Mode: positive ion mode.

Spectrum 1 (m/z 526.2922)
MAIN PEAKS [>25%]	482.232 [C24H37NO7P+ loss of C3H8],481.234 [C25H38O7P+ loss of C2H7N],386.275,385.272
OTHER PEAKS [<25%]	524.276,497.190,463.220,401.265,387.289 [C25H39O3+],383.247,362.278,361.272 [C23H37O3+],354.273,199.146,195.002,186.077,185.076,184.073,173.132 [C13H17+],164.007,159.116 [C12H15+],157.101 [C12H13+],149.133 [C11H17+],147.119,145.100,143.086 [C11H11+],133.100,131.086 [C10H11+],120.965,119.087,107.086 [C8H11+],105.071 [C8H9+],104.108,98.985 [H4O4P+],93.070 [C7H9+],91.054 [C7H7+]
Result: Ion formula probably C27H45NO7P+. Class: Glycerophospholipids. tR 374 s.

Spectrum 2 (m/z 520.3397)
MAIN PEAKS [>25%]	184.072
OTHER PEAKS [<25%]	520.340 [precursor],502.329 [C26H49NO6P+ loss of H2O],459.249,339.289 [C21H39O3+],313.273 [C19H37O3+],185.077,146.981,125.000 [C2H6O4P+],104.107 [C5H14NO+],86.097 [C5H12N+]
Result: Tentatively the lipid LPC 18:2 (C26H50NO7P, [M+H]+). tR 380 s.

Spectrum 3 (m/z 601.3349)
MAIN PEAKS [>25%]	341.304 [C21H41O3+]
OTHER PEAKS [<25%]	342.308,155.010 [C3H8O5P+]
Result: Probably LPI 18:0, C27H53O12P, as [M+H]+. tR 412 s.

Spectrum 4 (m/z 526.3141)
MAIN PEAKS [>25%]	341.304 [C21H41O3+],184.072
OTHER PEAKS [<25%]	354.299 [C21H40NO3+],342.307,185.075,173.020 [C3H10O6P+],155.010 [C3H8O5P+]
Result: Tentatively the lipid LPS 18:0 (C24H48NO9P, [M+H]+). tR 415 s.

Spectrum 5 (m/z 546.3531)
MAIN PEAKS [>25%]	487.278 [C23H45NaO7P+ loss of C3H9N],461.263 [C21H43NaO7P+ loss of C5H11N],341.304 [C21H41O3+],184.073,146.982 [C2H5NaO4P+]
OTHER PEAKS [<25%]	546.353 [precursor],534.249,495.239,488.284,477.229,462.265,443.253 [C21H41NaO6P+],381.297 [C21H42NaO4+],342.308,285.279 [C18H37O2+],207.996,195.001,120.965,104.108 [C5H14NO+],86.098
Result: Probably LPC 18:0, C26H54NO7P, as [M+Na]+. tR 416 s.

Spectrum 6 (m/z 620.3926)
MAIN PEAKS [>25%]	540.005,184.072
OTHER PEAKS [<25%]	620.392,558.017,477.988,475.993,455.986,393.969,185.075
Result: Ion formula probably C31H59NO9P+. tR 417 s.

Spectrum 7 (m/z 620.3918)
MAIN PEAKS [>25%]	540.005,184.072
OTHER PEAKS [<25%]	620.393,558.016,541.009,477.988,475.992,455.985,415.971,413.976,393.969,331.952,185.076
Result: Ion formula probably C31H59NO9P+. tR 419 s.

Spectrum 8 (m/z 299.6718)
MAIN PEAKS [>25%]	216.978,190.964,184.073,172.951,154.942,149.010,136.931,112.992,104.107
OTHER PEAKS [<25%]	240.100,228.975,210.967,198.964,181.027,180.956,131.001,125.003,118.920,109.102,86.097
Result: Fragments with one fitting formula: 86.097 C5H12N+. tR 424 s.

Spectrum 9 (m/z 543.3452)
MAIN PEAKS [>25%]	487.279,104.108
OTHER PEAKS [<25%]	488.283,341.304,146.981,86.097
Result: Fragments with one fitting formula: 104.108 C5H14NO+, 86.097 C5H12N+. Commonly read as 104.108 (choline), though other structures fit. tR 424 s.

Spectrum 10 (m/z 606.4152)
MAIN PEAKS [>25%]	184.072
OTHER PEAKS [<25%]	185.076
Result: Composition C31H61NO8P+; not identified further. Class: Glycerophospholipids. A better scan would help confirm this. tR 429 s.

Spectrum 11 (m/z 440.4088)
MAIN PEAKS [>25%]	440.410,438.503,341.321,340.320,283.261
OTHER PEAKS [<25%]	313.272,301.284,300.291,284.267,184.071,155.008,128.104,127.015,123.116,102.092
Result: Composition C27H54NO3+; not identified further. A better scan would help confirm this. tR 434 s.

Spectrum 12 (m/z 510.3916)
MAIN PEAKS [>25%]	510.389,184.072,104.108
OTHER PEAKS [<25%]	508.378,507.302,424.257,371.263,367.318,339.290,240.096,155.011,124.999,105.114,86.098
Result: Composition C26H57NO6P+; not identified further. A better scan would help confirm this. tR 435 s.

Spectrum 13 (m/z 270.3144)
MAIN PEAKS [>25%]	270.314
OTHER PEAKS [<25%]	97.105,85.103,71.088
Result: Composition C18H40N+; not identified further. tR 436 s.

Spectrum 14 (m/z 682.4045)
MAIN PEAKS [>25%]	184.072
OTHER PEAKS [<25%]	682.404 [precursor],625.343,624.336 [C31H54NaO9P+•],623.332 [C31H53NaO9P+ loss of C3H9N],500.341,499.342,341.306 [C21H41O3+],185.074
Result: Ion formula probably C34H62NNaO9P+. tR 437 s.

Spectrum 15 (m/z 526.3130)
MAIN PEAKS [>25%]	342.307,341.305 [C21H41O3+],184.072
OTHER PEAKS [<25%]	524.370,354.298 [C21H40NO3+],311.292,173.020 [C3H10O6P+],155.009,104.107 [C5H14NO+],98.985,88.040 [C3H6NO2+]
Result: Tentatively the lipid LPS 18:0 (C24H48NO9P, [M+H]+). tR 441 s.

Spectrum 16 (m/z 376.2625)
MAIN PEAKS [>25%]	159.117 [C12H15+],145.100 [C11H13+],119.085 [C9H11+]
OTHER PEAKS [<25%]	376.266 [precursor],229.036,160.120,157.099,146.104,143.087,131.086 [C10H11+],118.073,117.070 [C9H9+],86.062
Result: Ion formula probably C26H34NO+. tR 447 s.

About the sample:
Organism: Mus musculus
MS platform: impact
Preparation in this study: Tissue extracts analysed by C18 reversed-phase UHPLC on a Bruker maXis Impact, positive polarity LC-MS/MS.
Method: C18 RP-UHPLC positive maXis Impact
Material: uterus
Treatment: GBS colonization
Repository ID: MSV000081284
